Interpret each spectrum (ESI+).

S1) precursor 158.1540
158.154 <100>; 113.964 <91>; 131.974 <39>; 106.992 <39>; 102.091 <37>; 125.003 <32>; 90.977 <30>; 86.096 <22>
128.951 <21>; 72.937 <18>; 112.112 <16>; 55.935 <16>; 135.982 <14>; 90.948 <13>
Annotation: C9H20NO+; most likely C9H19NO as [M+H]+. No structure assigned. Much of the strong signal is not assigned to this ion. Retention 273 s.

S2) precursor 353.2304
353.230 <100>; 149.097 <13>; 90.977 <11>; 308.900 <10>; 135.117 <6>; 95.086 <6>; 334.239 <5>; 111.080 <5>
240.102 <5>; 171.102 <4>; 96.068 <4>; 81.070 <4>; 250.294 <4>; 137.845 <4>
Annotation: Ion formula probably C18H34NaO5+. Another ion of the same compound would help confirm this. Retention 274 s.

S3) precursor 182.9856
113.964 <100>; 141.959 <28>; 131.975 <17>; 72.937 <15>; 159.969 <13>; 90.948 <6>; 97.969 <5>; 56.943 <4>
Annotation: Reads as inorganic or metal-containing ion. (p = 0.80). Retention 275 s.

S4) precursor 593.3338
180.102 <100> (C10H14NO2+); 303.170 <45> (C17H23N2O3+); 124.076 <11> (C7H10NO+); 181.106 <9>; 304.174 <6>; 343.166 <2>; 344.172 <2>
Annotation: Tentatively Urobilinogen, CCC1=C(C)C(Cc2[nH]c(Cc3[nH]c(CC4NC(=O)C(C)=C4CC)c(C)c3CCC(=O)O)c(CCC(=O)O)c2C)NC1=O (C33H44N4O6, [M+H]+). Class: Tetrapyrroles and derivatives. (p = 0.65). Retention 276 s.
Possible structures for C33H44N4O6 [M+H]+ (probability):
  Urobilinogen, CCC1=C(C)C(Cc2[nH]c(Cc3[nH]c(CC4NC(=O)C(C)=C4CC)c(C)c3CCC(=O)O)c(CCC(=O)O)c2C)NC1=O, p=0.65
  CCC1=C(C)C(Cc2[nH]c(Cc3[nH]c(CC4NC(=O)C(CC)=C4C)c(C)c3CCC(=O)O)c(CCC(=O)O)c2C)NC1=O, p=0.06
  something else, p=0.29

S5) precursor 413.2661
413.266 <100> (C24H38NaO4+ precursor); 119.086 <23> (C9H11+); 215.179 <18> (C16H23+); 89.060 <10>; 90.977 <9>; 121.101 <8> (C9H13+); 93.070 <8> (C7H9+); 135.117 <7> (C10H15+)
133.086 <6>; 107.086 <6> (C8H11+); 81.070 <6> (C6H9+); 197.132 <6> (C15H17+); 95.086 <5> (C7H11+); 79.054 <5> (C6H7+)
Annotation: Ion formula probably C24H38NaO4+. (p = 0.84). Retention 283 s.
Possible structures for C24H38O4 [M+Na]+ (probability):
  3a,7k-chenodeoxy-cholic-acid, CC(CCC(=O)O)C1CCC2C3C(=O)CC4CC(O)CCC4(C)C3CCC12C, p=0.26
  3beta,6beta-Dihydroxychol-4-en-24-oic Acid, CC(CCC(=O)O)C1CCC2C3CC(O)C4=CC(O)CCC4(C)C3CCC12C, p=0.08
  3beta,19-Dihydroxychol-5-en-24-oic Acid, CC(CCC(=O)O)C1CCC2C3CC=C4CC(O)CCC4(CO)C3CCC12C, p=0.06
  something else, p=0.60

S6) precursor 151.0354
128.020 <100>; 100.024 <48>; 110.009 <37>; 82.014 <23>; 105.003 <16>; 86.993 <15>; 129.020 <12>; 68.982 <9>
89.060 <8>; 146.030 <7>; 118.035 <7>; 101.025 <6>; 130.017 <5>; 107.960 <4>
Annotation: Likely magnesium adduct ion: MgC5H7N2O2+. (p = 0.79). Retention 286 s.

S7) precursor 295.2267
90.977 <100>; 81.070 <60> (C6H9+); 67.055 <48> (C5H7+); 95.085 <41> (C7H11+); 279.232 <36>; 109.101 <34> (C8H13+); 121.101 <29> (C9H13+); 277.217 <28> (C18H29O2+ (H2O lost))
158.964 <26>; 83.086 <25> (C6H11+); 107.086 <25> (C8H11+); 295.226 <22> (C18H31O3+ precursor); 93.070 <22> (C7H9+); 79.054 <20> (C6H7+)
Annotation: C18H31O3+; most likely C18H30O3 as [M+H]+. No structure assigned. (p = 0.83). Retention 290 s.

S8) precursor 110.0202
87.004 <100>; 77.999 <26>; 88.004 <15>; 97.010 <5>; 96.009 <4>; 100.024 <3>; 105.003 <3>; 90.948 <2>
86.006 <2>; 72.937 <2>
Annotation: Likely magnesium adduct ion: MgC2H4N3O+. (p = 0.91). Retention 290 s.

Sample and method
Source: Homo sapiens
Acquired on: Q Exactive
Preparation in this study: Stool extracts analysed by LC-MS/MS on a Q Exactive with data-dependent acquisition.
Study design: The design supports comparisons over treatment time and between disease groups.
Material: feces
Time: week 14
Clinical group: ulcerative colitis
Project: Untargeted Metabolomics Samples UCSD
